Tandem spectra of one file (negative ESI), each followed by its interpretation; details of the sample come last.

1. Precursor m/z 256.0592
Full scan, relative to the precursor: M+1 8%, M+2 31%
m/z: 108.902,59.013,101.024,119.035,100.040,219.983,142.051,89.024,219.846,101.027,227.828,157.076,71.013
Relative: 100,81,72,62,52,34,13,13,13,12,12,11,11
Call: Ion C8H15ClNO6-, likely [M+Cl]- of C8H15NO6; structure open. Likely class: Organooxygen compounds. Retention time: 871 s.
Fragment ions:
- 59.013 C2H3O2-
- 71.013 C3H3O2-
- 89.024 C3H5O3-
- 100.040 C4H6NO2-
- 101.024 C4H5O3-
- 119.035 C4H7O4-
- 142.051 C6H8NO3-
Ranked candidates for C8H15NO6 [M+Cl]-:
- N-acetylglucosamine, CC(=O)NC1C(O)OC(CO)C(O)C1O (0.30)
- N-Acetyl-D-Mannosamine, CC(=O)NC(C=O)C(O)C(O)C(O)CO (0.09)
- something else (0.61)

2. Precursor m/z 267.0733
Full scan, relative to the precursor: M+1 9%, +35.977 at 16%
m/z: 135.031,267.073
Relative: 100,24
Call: [M-H]- of C10H12N4O5; best candidate, uncertain: Inosine, O=c1nc[nH]c2c1ncn2C1OC(CO)C(O)C1O. This scan alone may not settle the call. Retention time: 845 s.
Fragment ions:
- 135.031 C5H3N4O-
- 267.073 C10H11N4O5- (precursor)
Ranked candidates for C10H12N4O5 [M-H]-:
- Inosine, O=c1nc[nH]c2c1ncn2C1OC(CO)C(O)C1O (0.69)
- Allopurinol riboside, OCC1OC(n2ncc3c(O)ncnc32)C(O)C1O (0.07)
- 2-(hydroxymethyl)-5-(2-hydroxypurin-9-yl)oxolane-3,4-diol, O=c1nc2c(c[nH]1)ncn2C1OC(CO)C(O)C1O (0.03)
- something else (0.21)

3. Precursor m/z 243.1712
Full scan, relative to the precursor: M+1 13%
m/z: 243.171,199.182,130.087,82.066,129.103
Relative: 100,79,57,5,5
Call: Ion C12H23N2O3-, likely [M-H]- of C12H24N2O3; structure open. Retention time: 816 s.
Fragment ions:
- 82.066 C5H8N-
- 129.103 C6H13N2O-
- 130.087 C6H12NO2-
- 199.182 C11H23N2O-
- 243.171 C12H23N2O3- (precursor)
Ranked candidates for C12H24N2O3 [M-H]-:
- Leucylleucine, CC(C)CC(N)C(=O)NC(CC(C)C)C(=O)O (0.30)
- H-Leu-Ile-OH, CCC(C)C(NC(=O)C(N)CC(C)C)C(=O)O (0.13)
- H-Ile-Leu-OH, CCC(C)C(N)C(=O)NC(CC(C)C)C(=O)O (0.05)
- Isoleucylisoleucine, CCC(C)C(N)C(=O)NC(C(=O)O)C(C)CC (0.04)
- something else (0.48)

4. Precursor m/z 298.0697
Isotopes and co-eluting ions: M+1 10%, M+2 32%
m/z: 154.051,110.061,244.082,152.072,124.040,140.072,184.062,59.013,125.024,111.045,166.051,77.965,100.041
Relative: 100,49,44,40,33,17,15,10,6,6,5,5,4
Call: Small ions: 154.051 C7H8NO3-, 152.072 C8H10NO2-, 140.072 C7H10NO2-, 125.024 C6H5O3-, 124.040 C6H6NO2-, 111.045 C6H7O2-, 110.061 C6H8NO-. Ranked ion formulas (unconfirmed): C10H17ClNO7- (score 0.24, explains 85%). Retention time: 828 s.

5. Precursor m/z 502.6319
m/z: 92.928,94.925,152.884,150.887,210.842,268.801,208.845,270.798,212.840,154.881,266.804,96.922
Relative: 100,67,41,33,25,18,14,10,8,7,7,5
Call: Likely inorganic or metal-containing ion. Retention time: 906 s.

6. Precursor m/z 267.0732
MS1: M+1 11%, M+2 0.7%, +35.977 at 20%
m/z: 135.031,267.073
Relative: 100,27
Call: [M-H]- of C10H12N4O5, probably Inosine, O=c1nc[nH]c2c1ncn2C1OC(CO)C(O)C1O. This scan alone may not settle the call. Retention time: 822 s.
Fragment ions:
- 135.031 C5H3N4O- (*n1cnc2c(=O)nc[nH]c21)
- 267.073 C10H11N4O5- (precursor)
Ranked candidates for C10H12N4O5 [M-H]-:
- Inosine, O=c1nc[nH]c2c1ncn2C1OC(CO)C(O)C1O (0.74)
- Allopurinol riboside, OCC1OC(n2ncc3c(O)ncnc32)C(O)C1O (0.05)
- something else (0.21)

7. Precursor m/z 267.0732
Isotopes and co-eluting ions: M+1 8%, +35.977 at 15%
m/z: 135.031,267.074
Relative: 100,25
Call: [M-H]- of C10H12N4O5; best candidate, uncertain: Inosine, O=c1nc[nH]c2c1ncn2C1OC(CO)C(O)C1O. This scan alone may not settle the call. Retention time: 837 s.
Fragment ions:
- 135.031 C5H3N4O-
- 267.074 C10H11N4O5- (precursor)
Ranked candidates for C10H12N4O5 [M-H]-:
- Inosine, O=c1nc[nH]c2c1ncn2C1OC(CO)C(O)C1O (0.69)
- Allopurinol riboside, OCC1OC(n2ncc3c(O)ncnc32)C(O)C1O (0.07)
- 2-(hydroxymethyl)-5-(2-hydroxypurin-9-yl)oxolane-3,4-diol, O=c1nc2c(c[nH]1)ncn2C1OC(CO)C(O)C1O (0.03)
- something else (0.21)

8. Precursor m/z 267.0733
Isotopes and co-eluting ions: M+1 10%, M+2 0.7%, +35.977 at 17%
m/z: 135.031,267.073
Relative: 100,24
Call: [M-H]- of C10H12N4O5, probably Inosine, O=c1nc[nH]c2c1ncn2C1OC(CO)C(O)C1O. Retention time: 830 s.
Fragment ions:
- 135.031 C5H3N4O- (*n1cnc2c(=O)nc[nH]c21)
- 267.073 C10H11N4O5- (precursor)
Ranked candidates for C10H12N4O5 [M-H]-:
- Inosine, O=c1nc[nH]c2c1ncn2C1OC(CO)C(O)C1O (0.80)
- Allopurinol riboside, OCC1OC(n2ncc3c(O)ncnc32)C(O)C1O (0.05)
- something else (0.15)

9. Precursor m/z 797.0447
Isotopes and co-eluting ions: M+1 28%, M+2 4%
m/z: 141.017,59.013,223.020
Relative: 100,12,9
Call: Likely salt cluster ion: C20H30O20Na9-. Retention time: 925 s.

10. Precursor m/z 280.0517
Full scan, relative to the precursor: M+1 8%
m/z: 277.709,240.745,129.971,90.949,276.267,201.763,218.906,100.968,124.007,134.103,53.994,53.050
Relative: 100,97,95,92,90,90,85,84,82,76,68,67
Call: Likely inorganic or metal-containing ion. Retention time: 838 s.

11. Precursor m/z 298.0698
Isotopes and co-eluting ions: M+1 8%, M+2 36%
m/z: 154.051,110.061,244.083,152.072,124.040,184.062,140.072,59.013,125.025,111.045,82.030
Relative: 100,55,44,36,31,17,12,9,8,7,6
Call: Small ions: 154.051 C7H8NO3-, 152.072 C8H10NO2-, 140.072 C7H10NO2-, 125.025 C6H5O3-, 124.040 C6H6NO2-, 111.045 C6H7O2-, 110.061 C6H8NO-, 82.030 C4H4NO-, 59.013 C2H3O2-. Ranked ion formulas (unconfirmed): C10H17ClNO7- (score 0.33, explains 98%). Retention time: 816 s.

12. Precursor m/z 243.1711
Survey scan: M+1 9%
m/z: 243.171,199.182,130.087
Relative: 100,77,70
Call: Ion C12H23N2O3-, likely [M-H]- of C12H24N2O3; structure open. Likely class: Carboxylic acids and derivatives. Retention time: 823 s.
Fragment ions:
- 130.087 C6H12NO2-
- 199.182 C11H23N2O-
- 243.171 C12H23N2O3- (precursor)
Ranked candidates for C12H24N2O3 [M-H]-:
- Leucylleucine, CC(C)CC(N)C(=O)NC(CC(C)C)C(=O)O (0.30)
- H-Leu-Ile-OH, CCC(C)C(NC(=O)C(N)CC(C)C)C(=O)O (0.13)
- H-Ile-Leu-OH, CCC(C)C(N)C(=O)NC(CC(C)C)C(=O)O (0.05)
- Isoleucylisoleucine, CCC(C)C(N)C(=O)NC(C(=O)O)C(C)CC (0.04)
- something else (0.48)

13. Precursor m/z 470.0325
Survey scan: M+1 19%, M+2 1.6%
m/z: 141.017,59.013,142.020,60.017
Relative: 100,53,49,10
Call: Likely magnesium adduct ion: MgC18H15O12Na-. Retention time: 924 s.

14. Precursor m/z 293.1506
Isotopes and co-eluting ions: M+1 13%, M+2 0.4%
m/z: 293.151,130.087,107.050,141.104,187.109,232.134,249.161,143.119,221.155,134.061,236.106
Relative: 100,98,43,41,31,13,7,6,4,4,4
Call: [M-H]- of C15H22N2O4; a weak lead is H-Tyr-Leu-OH, CC(C)CC(NC(=O)C(N)Cc1ccc(O)cc1)C(=O)O or something close to it. Likely class: Carboxylic acids and derivatives. Retention time: 837 s.
Fragment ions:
- 107.050 C7H7O-
- 130.087 C6H12NO2-
- 134.061 C8H8NO-
- 141.104 C7H13N2O-
- 143.119 C7H15N2O-
- 187.109 C8H15N2O3-
- 221.155 C14H21O2-
- 232.134 C14H18NO2-
- 249.161 C14H21N2O2-
- 293.151 C15H21N2O4- (precursor)
Ranked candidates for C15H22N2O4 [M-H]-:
- H-Tyr-Leu-OH, CC(C)CC(NC(=O)C(N)Cc1ccc(O)cc1)C(=O)O (0.54)
- H-Tyr-Ile-OH, CCC(C)C(NC(=O)C(N)Cc1ccc(O)cc1)C(=O)O (0.34)
- something else (0.12)

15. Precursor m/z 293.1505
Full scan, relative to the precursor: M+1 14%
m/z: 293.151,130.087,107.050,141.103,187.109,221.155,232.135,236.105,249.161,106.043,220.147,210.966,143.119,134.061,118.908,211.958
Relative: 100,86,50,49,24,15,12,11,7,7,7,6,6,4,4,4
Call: [M-H]- of C15H22N2O4; a weak lead is H-Tyr-Leu-OH, CC(C)CC(NC(=O)C(N)Cc1ccc(O)cc1)C(=O)O or something close to it. Retention time: 853 s.
Fragment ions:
- 107.050 C7H7O-
- 130.087 C6H12NO2-
- 134.061 C8H8NO-
- 141.103 C7H13N2O-
- 143.119 C7H15N2O-
- 187.109 C8H15N2O3-
- 221.155 C14H21O2-
- 232.135 C14H18NO2-
- 236.105 C13H16O4-•
- 249.161 C14H21N2O2-
- 293.151 C15H21N2O4- (precursor)
Ranked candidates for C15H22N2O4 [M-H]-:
- H-Tyr-Leu-OH, CC(C)CC(NC(=O)C(N)Cc1ccc(O)cc1)C(=O)O (0.53)
- H-Tyr-Ile-OH, CCC(C)C(NC(=O)C(N)Cc1ccc(O)cc1)C(=O)O (0.34)
- something else (0.13)

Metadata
Source: Mus musculus
Instrument: Thermo Exactive Plus Orbitrap
Sample: genotype: wild type; method: HILIC, negative mode; treatment: cystine starvation; material: bone marrow-derived macrophages; time: 9 h; chromatography: HILIC; XBridge BEH Amide (150 x 2.1mm, 2.5um)
Study: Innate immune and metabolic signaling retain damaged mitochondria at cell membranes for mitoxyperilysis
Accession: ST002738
